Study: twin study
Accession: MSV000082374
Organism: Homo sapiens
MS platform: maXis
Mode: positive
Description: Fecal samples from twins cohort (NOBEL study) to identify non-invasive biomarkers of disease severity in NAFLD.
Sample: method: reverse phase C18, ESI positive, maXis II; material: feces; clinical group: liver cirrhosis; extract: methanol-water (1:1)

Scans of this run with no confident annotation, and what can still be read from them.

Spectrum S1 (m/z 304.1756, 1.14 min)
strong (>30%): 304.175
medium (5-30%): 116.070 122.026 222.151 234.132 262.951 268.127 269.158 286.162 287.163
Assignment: Ion C14H26NO6+, likely [M+H]+ of C14H25NO6; structure open. This scan alone may not settle the call. (p = 0.92).
Candidates for C14H25NO6 [M+H]+, with the chance of each: 13% O=C(O)CC1(CNCC2(O)OCC(O)C2O)CCCCC1 (in silico) | 3% CC(C)CC1CC(=O)N(CC2(O)OCC(O)C(O)C2O)C1 | 84% not listed
Fragment ions: 116.070: C5H10NO2+ (C9H16O4 lost) | 234.132: C10H20NO5+ (C4H6O lost) | 286.162: C14H24NO5+ (H2O lost) | 304.175: precursor

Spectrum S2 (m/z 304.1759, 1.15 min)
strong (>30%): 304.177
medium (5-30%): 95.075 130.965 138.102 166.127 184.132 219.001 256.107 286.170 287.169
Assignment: Ion formula C14H26NO6+; adduct and structure open. This scan alone may not settle the call.

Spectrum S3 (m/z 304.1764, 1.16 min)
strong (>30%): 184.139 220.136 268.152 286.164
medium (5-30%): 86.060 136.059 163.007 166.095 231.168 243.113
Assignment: Ion formula probably C14H26NO6+. This scan alone may not settle the call.

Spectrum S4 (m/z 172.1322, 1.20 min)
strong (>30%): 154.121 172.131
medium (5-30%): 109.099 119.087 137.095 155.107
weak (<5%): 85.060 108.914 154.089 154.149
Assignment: Tentatively gabapentin, NCC1(CC(=O)O)CCCCC1 or a related isomer (C9H17NO2, [M+H]+). This scan alone may not settle the call. (p = 0.51).
Candidates for C9H17NO2 [M+H]+, with the chance of each: 38% gabapentin, NCC1(CC(=O)O)CCCCC1 | 62% not listed
Fragment ions: 109.099: C8H13+ (CH5NO2 lost) | 137.095: C9H13O+ (H2O + NH3 lost) | 154.121: C9H16NO+ (H2O lost) | 155.107: C9H15O2+ (NH3 lost) | 172.131: precursor

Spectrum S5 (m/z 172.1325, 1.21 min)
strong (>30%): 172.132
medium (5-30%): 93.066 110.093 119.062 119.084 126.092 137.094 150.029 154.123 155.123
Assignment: Tentatively gabapentin, NCC1(CC(=O)O)CCCCC1 or a related isomer (C9H17NO2, [M+H]+).

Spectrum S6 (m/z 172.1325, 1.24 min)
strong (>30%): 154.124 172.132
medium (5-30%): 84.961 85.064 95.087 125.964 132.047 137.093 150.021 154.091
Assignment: Ion formula C9H18NO2+; adduct and structure open.

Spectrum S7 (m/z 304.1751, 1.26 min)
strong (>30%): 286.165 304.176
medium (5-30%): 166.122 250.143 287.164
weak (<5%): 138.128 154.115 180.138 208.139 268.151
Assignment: Ion C14H26NO6+, likely [M+H]+ of C14H25NO6; structure open. This scan alone may not settle the call. (p = 0.72).
Candidates for C14H25NO6 [M+H]+, with the chance of each: 17% CC(C)CC1CC(=O)N(CC2(O)OCC(O)C(O)C2O)C1 | 5% CCCCC1CCN(CC2(O)OCC(O)C(O)C2O)C1=O | 5% CC(C)CC1CCN(CC2(O)OCC(O)C(O)C2O)C1=O | 4% CC(C)CC1CC(=O)N(CC2(O)OC(CO)C(O)C2O)C1 (in silico) | 69% not listed
Fragment ions: 138.128: C9H16N+ (C5H10O6 lost) | 166.122: C10H16NO+ (C4H10O5 lost) | 180.138: C11H18NO+ (C3H8O5 lost) | 250.143: C14H20NO3+ (3 H2O lost) | 268.151: C14H22NO4+ (2 H2O lost) | 286.165: C14H24NO5+ (H2O lost) | 304.176: precursor

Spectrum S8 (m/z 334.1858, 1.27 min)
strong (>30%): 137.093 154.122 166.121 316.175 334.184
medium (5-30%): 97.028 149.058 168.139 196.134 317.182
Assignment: Ion C15H28NO7+, likely [M+H]+ of C15H27NO7; structure open. This scan alone may not settle the call. (p = 0.86).
Fragment ions: 97.028: C5H5O2+ | 149.058: C9H9O2+ (C6H19NO5 lost) | 154.122: C9H16NO+ (C6H12O6 lost) | 166.121: C10H16NO+ (C5H12O6 lost) | 168.139: C10H18NO+ (C5H10O6 lost) | 196.134: C11H18NO2+ (C4H10O5 lost) | 316.175: C15H26NO6+ (H2O lost) | 334.184: precursor

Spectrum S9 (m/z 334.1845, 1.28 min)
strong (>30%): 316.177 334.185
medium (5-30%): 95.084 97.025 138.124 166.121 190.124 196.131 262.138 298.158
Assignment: Ion C15H28NO7+, likely [M+H]+ of C15H27NO7; structure open. (p = 0.86).
Fragment ions: 95.084: C7H11+ | 166.121: C10H16NO+ (C5H12O6 lost) | 196.131: C11H18NO2+ (C4H10O5 lost) | 316.177: C15H26NO6+ (H2O lost) | 334.185: precursor

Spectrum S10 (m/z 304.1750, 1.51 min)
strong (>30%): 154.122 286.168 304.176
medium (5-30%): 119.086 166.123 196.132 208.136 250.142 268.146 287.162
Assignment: Ion formula probably C14H26NO6+. This scan alone may not settle the call.

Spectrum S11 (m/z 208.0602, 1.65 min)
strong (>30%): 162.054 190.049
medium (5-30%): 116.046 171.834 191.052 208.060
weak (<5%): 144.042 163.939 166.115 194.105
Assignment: Ion C10H10NO4+, likely [M+H]+ of C10H9NO4; structure open. This scan alone may not settle the call. (p = 0.92).
Fragment ions: 162.054: C9H8NO2+ (CH2O2 lost) | 190.049: C10H8NO3+ (H2O lost) | 208.060: precursor

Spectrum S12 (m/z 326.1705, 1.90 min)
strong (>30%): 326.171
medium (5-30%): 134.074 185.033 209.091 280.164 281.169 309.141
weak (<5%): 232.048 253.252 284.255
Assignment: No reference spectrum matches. Tentative formulas, best first: C15H24N3O5+ 0.41. Neutral losses: NH3 to 309.141, CH2O2 to 280.164.

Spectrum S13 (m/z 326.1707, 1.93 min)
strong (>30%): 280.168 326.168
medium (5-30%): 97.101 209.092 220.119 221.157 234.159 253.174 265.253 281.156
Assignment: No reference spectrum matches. Formula: undetermined. By mass alone: 97.101 C7H13+.

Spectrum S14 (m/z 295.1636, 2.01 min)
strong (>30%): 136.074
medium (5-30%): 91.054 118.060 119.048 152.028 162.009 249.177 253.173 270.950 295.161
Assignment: Likely H-Tyr-Leu-OH, CC(C)CC(NC(=O)C(N)Cc1ccc(O)cc1)C(=O)O or a close isomer (C15H22N2O4, [M+H]+). (p = 0.89).
Candidates for C15H22N2O4 [M+H]+, with the chance of each: 38% H-Tyr-Leu-OH, CC(C)CC(NC(=O)C(N)Cc1ccc(O)cc1)C(=O)O | 9% H-Tyr-Ile-OH, CCC(C)C(NC(=O)C(N)Cc1ccc(O)cc1)C(=O)O | 53% not listed
Fragment ions: 91.054: C7H7+ | 119.048: C8H7O+ (C7H16N2O3 lost) | 136.074: C8H10NO+ (C7H13NO3 lost) | 295.161: precursor

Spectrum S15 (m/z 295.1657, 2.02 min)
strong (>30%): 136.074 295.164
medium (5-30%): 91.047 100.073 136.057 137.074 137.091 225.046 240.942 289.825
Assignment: Ion C15H23N2O4+, likely [M+H]+ of C15H22N2O4; structure open. (p = 0.79).
Fragment ions: 100.073: C5H10NO+ (C10H13NO3 lost) | 136.074: C8H10NO+ (C7H13NO3 lost) | 137.091: C4H13N2O3+ (C11H10O lost) | 295.164: precursor

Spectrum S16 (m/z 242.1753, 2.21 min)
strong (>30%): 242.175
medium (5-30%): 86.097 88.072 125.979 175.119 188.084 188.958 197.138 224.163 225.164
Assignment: Ion formula probably C13H24NO3+.

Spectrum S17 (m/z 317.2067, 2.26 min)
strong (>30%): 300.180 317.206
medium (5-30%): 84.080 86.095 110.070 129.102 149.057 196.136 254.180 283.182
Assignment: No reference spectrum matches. Formula: undetermined. Neutral losses: NH3 to 300.180. By mass alone: 86.095 C5H12N+, 84.080 C5H10N+.

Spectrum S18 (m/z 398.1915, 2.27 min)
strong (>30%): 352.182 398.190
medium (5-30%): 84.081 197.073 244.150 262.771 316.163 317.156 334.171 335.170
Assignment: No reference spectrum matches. Formula: undetermined. Neutral losses: CH2O2 to 352.182. By mass alone: 84.081 C5H10N+.

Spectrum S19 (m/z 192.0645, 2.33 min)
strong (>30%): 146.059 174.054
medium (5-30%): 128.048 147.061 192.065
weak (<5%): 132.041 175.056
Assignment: [M+H]+ of C10H9NO3, probably (2-oxo-2,3-dihydro-1H-indol-3-yl)acetic acid, O=C(O)CC1C(O)=Nc2ccccc21. Likely class: Indoles and derivatives. (p = 0.78).
Candidates for C10H9NO3 [M+H]+, with the chance of each: 78% (2-oxo-2,3-dihydro-1H-indol-3-yl)acetic acid, O=C(O)CC1C(O)=Nc2ccccc21 | 3% 4-hydroxy-1,2-dihydroquinoline-2-carboxylic acid, O=C(O)C1C=C(O)c2ccccc2N1 | 19% not listed
Fragment ions: 128.048: C9H6N+ (CH2O2 + H2O lost) | 146.059: C9H8NO+ (CH2O2 lost) | 174.054: C10H8NO2+ (H2O lost) | 192.065: precursor

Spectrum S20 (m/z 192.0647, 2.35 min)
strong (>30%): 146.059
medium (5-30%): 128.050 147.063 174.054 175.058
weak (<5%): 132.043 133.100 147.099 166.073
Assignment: Tentatively (2-oxo-2,3-dihydro-1H-indol-3-yl)acetic acid, O=C(O)CC1C(O)=Nc2ccccc21 (C10H9NO3, [M+H]+). This scan alone may not settle the call. (p = 0.57).
Candidates for C10H9NO3 [M+H]+, with the chance of each: 57% (2-oxo-2,3-dihydro-1H-indol-3-yl)acetic acid, O=C(O)CC1C(O)=Nc2ccccc21 | 4% 5-hydroxyindole-3-acetic acid, O=C(O)Cc1c[nH]c2ccc(O)cc12 | 39% not listed
Fragment ions: 128.050: C9H6N+ (CH2O2 + H2O lost) | 146.059: C9H8NO+ (CH2O2 lost) | 174.054: C10H8NO2+ (H2O lost)

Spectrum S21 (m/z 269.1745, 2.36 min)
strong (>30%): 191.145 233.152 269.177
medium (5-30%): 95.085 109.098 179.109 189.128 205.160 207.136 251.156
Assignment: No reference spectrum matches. Formula: undetermined. Neutral losses: 2 H2O to 233.152, CH2O2 + H2O to 205.160.

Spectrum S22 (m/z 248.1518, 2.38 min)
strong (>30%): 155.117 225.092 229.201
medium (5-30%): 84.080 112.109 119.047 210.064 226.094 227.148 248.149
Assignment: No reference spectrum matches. Formula: undetermined. By mass alone: 84.080 C5H10N+.

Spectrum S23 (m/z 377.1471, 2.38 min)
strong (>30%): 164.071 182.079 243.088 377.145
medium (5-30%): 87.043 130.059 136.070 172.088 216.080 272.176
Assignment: Tentatively Riboflavin, Cc1cc2nc3c(=O)[nH]c(=O)nc-3n(CC(O)C(O)C(O)CO)c2cc1C (C17H20N4O6, [M+H]+). (p = 0.56).
Candidates for C17H20N4O6 [M+H]+, with the chance of each: 56% Riboflavin, Cc1cc2nc3c(=O)[nH]c(=O)nc-3n(CC(O)C(O)C(O)CO)c2cc1C | 6% Cc1ccc2c(nc3c(=O)[nH]c(=O)nc-3n2CC(O)C(O)C(O)CO)c1C | 38% not listed
Fragment ions: 87.043: C4H7O2+ | 130.059: C4H8N3O2+ | 136.070: C3H10N3O3+ | 164.071: C9H10NO2+ | 182.079: C9H12NO3+ (C8H9N3O3 lost) | 216.080: C16H10N+ (CH11N3O6 lost) | 243.088: C12H11N4O2+ (C5H10O4 lost) | 377.145: precursor

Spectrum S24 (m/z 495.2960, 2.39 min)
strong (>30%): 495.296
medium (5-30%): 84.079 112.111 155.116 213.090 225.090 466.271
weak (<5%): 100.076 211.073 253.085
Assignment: Ion C28H39N4O4+, likely [M+H]+ of C28H38N4O4; structure open. This scan alone may not settle the call. (p = 0.92).
Fragment ions: 84.079: C5H10N+ | 100.076: C5H10NO+ | 112.111: C7H14N+ | 155.116: C8H15N2O+ | 211.073: C14H11O2+ | 213.090: C14H13O2+ | 225.090: C15H13O2+ | 253.085: C16H13O3+ | 466.271: C27H36N3O4+ (CH3N lost) | 495.296: precursor

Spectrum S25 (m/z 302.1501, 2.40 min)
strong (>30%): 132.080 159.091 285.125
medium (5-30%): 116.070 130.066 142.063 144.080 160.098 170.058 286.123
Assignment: Likely trp-pro, NC(Cc1c[nH]c2ccccc12)C(=O)N1CCCC1C(=O)O or a close isomer (C16H19N3O3, [M+H]+). (p = 0.78).
Candidates for C16H19N3O3 [M+H]+, with the chance of each: 78% trp-pro, NC(Cc1c[nH]c2ccccc12)C(=O)N1CCCC1C(=O)O | 22% not listed
Fragment ions: 116.070: C5H10NO2+ (C11H10N2O lost) | 130.066: C9H8N+ (C7H12N2O3 lost) | 132.080: C9H10N+ (C7H10N2O3 lost) | 142.063: C10H8N+ (C6H12N2O3 lost) | 144.080: C10H10N+ (C6H10N2O3 lost) | 159.091: C10H11N2+ (C6H9NO3 lost) | 160.098: C7H14NO3+ (C9H6N2 lost) | 170.058: C11H8NO+ (C5H12N2O2 lost) | 285.125: C16H17N2O3+ (NH3 lost)

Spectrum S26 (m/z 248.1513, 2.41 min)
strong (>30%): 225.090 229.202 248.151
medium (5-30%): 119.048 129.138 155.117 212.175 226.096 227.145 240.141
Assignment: Ion formula probably C11H22NO5+. This scan alone may not settle the call. Much of the strong signal is not assigned to this ion.

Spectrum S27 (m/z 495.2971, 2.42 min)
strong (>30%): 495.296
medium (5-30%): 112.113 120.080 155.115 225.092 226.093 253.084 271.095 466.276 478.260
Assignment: Ion C28H39N4O4+, likely [M+H]+ of C28H38N4O4; structure open. This scan alone may not settle the call. (p = 0.92).
Fragment ions: 112.113: C7H14N+ | 120.080: C8H10N+ | 225.092: C15H13O2+ | 253.084: C16H13O3+ | 495.296: precursor

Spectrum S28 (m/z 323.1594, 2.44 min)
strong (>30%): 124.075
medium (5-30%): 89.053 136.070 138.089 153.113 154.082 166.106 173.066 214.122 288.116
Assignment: Ion C16H23N2O5+, likely [M+H]+ of C16H22N2O5; structure open. This scan alone may not settle the call. (p = 0.71).
Fragment ions: 124.075: C7H10NO+ (C9H13NO4 lost) | 138.089: C8H12NO+ (C8H11NO4 lost) | 166.106: C6H16NO4+ (C10H7NO lost) | 214.122: C14H16NO+ (C2H7NO4 lost)

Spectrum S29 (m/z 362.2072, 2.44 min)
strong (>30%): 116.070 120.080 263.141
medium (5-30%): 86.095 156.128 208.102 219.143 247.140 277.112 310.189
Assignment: Ion formula probably C19H28N3O4+. (p = 0.56).
Candidates for C19H27N3O4 [M+H]+, with the chance of each: 15% Val-Phe-Pro, CC(C)C(N)C(=O)NC(Cc1ccccc1)C(=O)N1CCCC1C(=O)O | 11% Phe-Val-Pro, CC(C)C(NC(=O)C(N)Cc1ccccc1)C(=O)N1CCCC1C(=O)O | 6% CCCC(N)C(=O)NC(Cc1ccccc1)C(=O)N1CCCC1C(=O)O (in silico) | 68% not listed
Fragment ions: 86.095: C5H12N+ | 116.070: C5H10NO2+ | 120.080: C8H10N+ | 247.140: C14H19N2O2+ (C5H9NO2 lost)

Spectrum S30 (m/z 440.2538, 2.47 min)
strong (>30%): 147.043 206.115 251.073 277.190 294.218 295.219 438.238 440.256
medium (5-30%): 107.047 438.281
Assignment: Ion C25H34N3O4+, likely [M+H]+ of C25H33N3O4; structure open. (p = 0.79).
Candidates for C25H33N3O4 [M+H]+, with the chance of each: 11% O=C(C=Cc1ccc(O)cc1)NCCCCNCCCNC(=O)CCc1ccc(O)cc1 (in silico) | 4% O=C(C=Cc1ccc(O)cc1)NCCCNCCCCNC(=O)CCc1ccc(O)cc1 (in silico) | 85% not listed
Fragment ions: 147.043: C9H7O2+ | 206.115: C12H16NO2+ | 277.190: C16H25N2O2+ (C9H9NO2 lost) | 440.256: precursor

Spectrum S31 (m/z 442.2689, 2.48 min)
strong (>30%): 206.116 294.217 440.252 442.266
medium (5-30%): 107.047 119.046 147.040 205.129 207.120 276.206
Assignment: Ion C25H36N3O4+, likely [M+H]+ of C25H35N3O4; structure open. This scan alone may not settle the call. (p = 0.81).
Candidates for C25H35N3O4 [M+H]+, with the chance of each: 10% NCCCCN(CCCNC(=O)CCc1ccc(O)cc1)C(=O)CCc1ccc(O)cc1 (in silico) | 4% O=C(CCc1ccc(O)cc1)NCCCCNCCCNC(=O)CCc1ccc(O)cc1 (in silico) | 86% not listed
Fragment ions: 119.046: C3H7N2O3+ | 147.040: C4H7N2O4+ | 206.116: C12H16NO2+ | 276.206: C16H26N3O+ (C9H10O3 lost) | 442.266: precursor

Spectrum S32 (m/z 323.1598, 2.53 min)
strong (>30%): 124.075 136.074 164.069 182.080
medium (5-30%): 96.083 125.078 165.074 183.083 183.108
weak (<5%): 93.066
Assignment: Ion formula probably C16H23N2O5+. (p = 0.51).
Fragment ions: 93.066: C2H9N2O2+ | 124.075: C7H10NO+ (C9H13NO4 lost) | 136.074: C8H10NO+ (C8H13NO4 lost) | 164.069: C9H10NO2+ (C7H13NO3 lost) | 182.080: C9H12NO3+ (C7H11NO2 lost)

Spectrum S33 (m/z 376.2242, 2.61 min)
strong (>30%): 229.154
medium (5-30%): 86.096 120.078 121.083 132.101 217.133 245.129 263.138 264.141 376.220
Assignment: Ion formula probably C20H30N3O4+. This scan alone may not settle the call. (p = 0.74).
Candidates for C20H29N3O4 [M+H]+, with the chance of each: 14% Phe-Pro-Ile, CCC(C)C(NC(=O)C1CCCN1C(=O)C(N)Cc1ccccc1)C(=O)O | 9% CC(C)C(NC(=O)C1CCN(C(=O)C(N)Cc2ccccc2)CC1)C(=O)O | 77% not listed
Fragment ions: 86.096: C5H12N+ | 132.101: C6H14NO2+ | 217.133: C13H17N2O+ (C7H13NO3 lost) | 229.154: C11H21N2O3+ (C9H9NO lost) | 263.138: C14H19N2O3+ (C6H11NO lost) | 376.220: precursor

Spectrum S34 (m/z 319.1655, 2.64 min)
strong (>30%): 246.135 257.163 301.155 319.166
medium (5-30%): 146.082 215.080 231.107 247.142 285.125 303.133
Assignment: Ion C17H23N2O4+, likely [M+H]+ of C17H22N2O4; structure open. This scan alone may not settle the call. (p = 0.89).
Fragment ions: 146.082: C6H12NO3+ (C11H11NO lost) | 215.080: C12H11N2O2+ (C5H12O2 lost) | 257.163: C16H21N2O+ (CH2O3 lost) | 285.125: C16H17N2O3+ (CH6O lost) | 301.155: C17H21N2O3+ (H2O lost) | 303.133: C16H19N2O4+ (CH4 lost) | 319.166: precursor
